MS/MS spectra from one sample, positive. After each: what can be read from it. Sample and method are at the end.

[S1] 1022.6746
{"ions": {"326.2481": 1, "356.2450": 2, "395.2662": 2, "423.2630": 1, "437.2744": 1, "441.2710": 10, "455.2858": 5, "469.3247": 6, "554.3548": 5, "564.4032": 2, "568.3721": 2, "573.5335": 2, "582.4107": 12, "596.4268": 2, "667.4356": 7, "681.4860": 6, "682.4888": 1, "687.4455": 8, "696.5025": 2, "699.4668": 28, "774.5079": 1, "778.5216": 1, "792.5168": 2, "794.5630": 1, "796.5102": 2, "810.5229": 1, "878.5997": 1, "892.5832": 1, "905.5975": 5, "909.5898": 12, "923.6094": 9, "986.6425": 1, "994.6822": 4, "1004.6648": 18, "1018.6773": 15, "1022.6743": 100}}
Tentatively CC(C)CCCCCCCCCC1CC(=O)NC(CC(=O)O)C(=O)NC(CC(C)C)C(=O)NC(CC(C)C)C(=O)NC(C(C)C)C(=O)NC(C(C)C)C(=O)NC(CCC(=O)O)C(=O)NC(CC(C)C)C(=O)O1 or a related isomer (C52H91N7O13, [M+H]+). Confidence 0.51. RT = 10.0 min.
Peak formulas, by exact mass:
  m/z 423.2630 C26H35N2O3+
  m/z 796.5102 C40H70N5O11+
  m/z 994.6822 C51H92N7O12+ (loss of CO)
  m/z 1004.6648 C52H90N7O12+ (loss of H2O)
  m/z 1022.6743 C52H92N7O13+ precursor

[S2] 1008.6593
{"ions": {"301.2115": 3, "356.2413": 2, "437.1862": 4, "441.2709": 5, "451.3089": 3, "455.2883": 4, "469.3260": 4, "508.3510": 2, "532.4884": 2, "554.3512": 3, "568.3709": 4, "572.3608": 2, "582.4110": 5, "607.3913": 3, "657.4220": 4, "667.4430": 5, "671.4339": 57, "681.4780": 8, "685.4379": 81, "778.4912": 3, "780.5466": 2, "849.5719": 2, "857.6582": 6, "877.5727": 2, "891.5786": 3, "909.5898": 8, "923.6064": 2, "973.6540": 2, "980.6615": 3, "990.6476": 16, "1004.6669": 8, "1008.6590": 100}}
Tentatively CC(C)CCCCCCCCC1CC(=O)NC(CCC(=O)O)C(=O)NC(CC(C)C)C(=O)NC(CC(C)C)C(=O)NC(C(C)C)C(=O)NC(CC(=O)O)C(=O)NC(CC(C)C)C(=O)NC(C(C)C)C(=O)O1 or a related isomer (C51H89N7O13, [M+H]+). Likely class: Peptidomimetics. Confidence 0.52. RT = 9.9 min.
Ranked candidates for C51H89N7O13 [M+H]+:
  CC(C)CCCCCCCCC1CC(=O)NC(CCC(=O)O)C(=O)NC(CC(C)C)C(=O)NC(CC(C)C)C(=O)NC(C(C)C)C(=O)NC(CC(=O)O)C(=O)NC(CC(C)C)C(=O)NC(C(C)C)C(=O)O1: 16%
  other: 84%
Peak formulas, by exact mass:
  m/z 301.2115 C15H29N2O4+
  m/z 607.3913 C28H55N4O10+
  m/z 909.5898 C46H81N6O12+ (loss of C5H9NO)
  m/z 990.6476 C51H88N7O12+ (loss of H2O)
  m/z 1008.6590 C51H90N7O13+ precursor

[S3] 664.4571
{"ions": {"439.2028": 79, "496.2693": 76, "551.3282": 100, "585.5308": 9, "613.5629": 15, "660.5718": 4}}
Tentative composition C42H64O4P+. The selected precursor is its M+1 isotope peak. Confidence 0.68. RT = 10.0 min

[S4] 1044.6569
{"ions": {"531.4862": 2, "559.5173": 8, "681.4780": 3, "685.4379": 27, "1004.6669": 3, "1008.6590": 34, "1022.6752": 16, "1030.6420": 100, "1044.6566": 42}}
Tentative composition C52H91N7NaO13+. Confidence 0.62. RT = 9.9 min.
Peak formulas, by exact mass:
  m/z 1030.6420 C51H89N7NaO13+ (loss of CH2)
  m/z 1044.6566 C52H91N7NaO13+ precursor

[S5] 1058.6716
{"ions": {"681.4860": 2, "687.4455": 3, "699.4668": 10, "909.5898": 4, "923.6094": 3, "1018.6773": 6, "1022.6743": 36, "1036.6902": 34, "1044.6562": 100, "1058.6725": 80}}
Likely formula C53H93N7O13 ([M+Na]+, ion C53H93N7NaO13+). Likely class: Peptidomimetics. Confidence 0.80. RT = 10.0 min.
Ranked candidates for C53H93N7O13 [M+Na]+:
  Surfactin C, CC(C)CCCCCCCCCC1CC(O)=NC(CCC(=O)O)C(O)=NC(CC(C)C)C(O)=NC(CC(C)C)C(O)=NC(C(C)C)C(O)=NC(CC(=O)O)C(O)=NC(CC(C)C)C(O)=NC(CC(C)C)C(=O)O1: 9%
  CC(C)CCCCCCCCCCC1OC(=O)C(CC(C)C)NC(=O)C(CC(C)C)NC(=O)C(CC(=O)O)NC(=O)C(C(C)C)NC(=O)C(CC(C)C)NC(=O)C(CC(C)C)NC(=O)C(CCC(=O)O)NC1=O: 4%
  CCC(C)CCCCCCC1CC(=O)NC(CCC(=O)OC)C(=O)NC(CC(C)C)C(=O)NC(CC(C)C)C(=O)NC(C(C)C)C(=O)NC(CC(=O)OC)C(=O)NC(CC(C)C)C(=O)NC(CC(C)C)C(=O)O1: 4%
  CCC(C)CCCCCCCCC1CC(O)=NC(CCC(=O)O)C(O)=NC(CC(C)C)C(O)=NC(CC(C)C)C(O)=NC(C(C)C)C(O)=NC(CC(=O)O)C(O)=NC(CC(C)C)C(O)=NC(CC(C)C)C(=O)O1: 3%
  other: 80%
Peak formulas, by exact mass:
  m/z 1044.6562 C52H91N7NaO13+ (loss of CH2)
  m/z 1058.6725 C53H93N7NaO13+ precursor

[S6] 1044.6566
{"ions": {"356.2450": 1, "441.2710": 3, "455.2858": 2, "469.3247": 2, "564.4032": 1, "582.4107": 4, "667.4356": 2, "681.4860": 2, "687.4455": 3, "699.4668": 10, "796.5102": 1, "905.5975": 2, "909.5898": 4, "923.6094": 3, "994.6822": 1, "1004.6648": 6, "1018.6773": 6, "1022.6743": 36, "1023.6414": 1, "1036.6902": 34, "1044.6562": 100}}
Likely formula C52H91N7O13 ([M+Na]+, ion C52H91N7NaO13+). RT = 10.0 min

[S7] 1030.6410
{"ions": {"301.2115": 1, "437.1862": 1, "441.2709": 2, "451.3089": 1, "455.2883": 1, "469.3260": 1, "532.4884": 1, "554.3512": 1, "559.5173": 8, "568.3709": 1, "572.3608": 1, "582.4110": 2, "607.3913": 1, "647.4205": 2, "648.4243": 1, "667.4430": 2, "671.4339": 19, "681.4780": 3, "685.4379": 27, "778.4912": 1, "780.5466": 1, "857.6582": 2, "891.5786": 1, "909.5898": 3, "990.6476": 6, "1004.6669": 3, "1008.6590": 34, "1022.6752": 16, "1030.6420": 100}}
Ion formula C51H89N7NaO13+; adduct and structure open. This ion alone may not settle the call. RT = 9.9 min

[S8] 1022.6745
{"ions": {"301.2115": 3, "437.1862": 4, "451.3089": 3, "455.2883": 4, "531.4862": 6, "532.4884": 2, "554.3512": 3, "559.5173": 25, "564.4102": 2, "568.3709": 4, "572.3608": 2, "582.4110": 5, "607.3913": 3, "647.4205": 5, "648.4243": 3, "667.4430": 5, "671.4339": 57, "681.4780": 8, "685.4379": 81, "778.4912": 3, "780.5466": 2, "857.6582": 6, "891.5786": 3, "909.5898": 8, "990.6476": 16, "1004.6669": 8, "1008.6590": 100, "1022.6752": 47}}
Tentatively COC(=O)CC1NC(=O)C(C(C)C)NC(=O)C(CC(C)C)NC(=O)C(CC(C)C)NC(=O)C(CCC(=O)O)NC(=O)CC(CCCCCCCCC(C)C)OC(=O)C(C(C)C)NC(=O)C(CC(C)C)NC1=O or a related isomer (C52H91N7O13, [M+H]+). Likely class: Peptidomimetics. Confidence 0.52. RT = 9.9 min.
Peak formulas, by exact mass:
  m/z 990.6476 C51H88N7O12+ (loss of CH4O)
  m/z 1004.6669 C52H90N7O12+ (loss of H2O)
  m/z 1008.6590 C51H90N7O13+ (loss of CH2)
  m/z 1022.6752 C52H92N7O13+ precursor

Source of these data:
Source: Bacillus
Acquired on: Waters Vion IMS QTof
Preparation in this study: Broth supernatant extracted with ethyl acetate, dried, resuspended in 1:1 acetonitrile:water with 1% formic acid, diluted in methanol, filtered. UPLC BEH C18 reversed phase, low pH, Vion IMS QTof.
Sample metadata: material: fermentation broth supernatant; strain: Bacillus phylogenetic group B2; extract: ethyl acetate; chromatography: Reversed phase; ACQUITY UPLC BEH C18 (50 x 2.1mm,1.7um)
Project: Metabolomics and Molecular Networking-Guided Screening of Bacillus-Derived Bioactive Compounds Against a Highly Lethal Vibrio Species
